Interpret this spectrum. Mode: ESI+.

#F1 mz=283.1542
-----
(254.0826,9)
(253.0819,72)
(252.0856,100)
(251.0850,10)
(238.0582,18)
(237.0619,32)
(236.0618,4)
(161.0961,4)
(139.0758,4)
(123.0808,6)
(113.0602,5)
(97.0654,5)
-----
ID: Best ion formula, uncertain: C15H23O5+. Some main peaks are unassigned, so the spectrum may be mixed. RT 11.3 min.

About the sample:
Source given for the study: environmental samples
Method: amino acid targeted analysis
Material: fracking fluid
Project: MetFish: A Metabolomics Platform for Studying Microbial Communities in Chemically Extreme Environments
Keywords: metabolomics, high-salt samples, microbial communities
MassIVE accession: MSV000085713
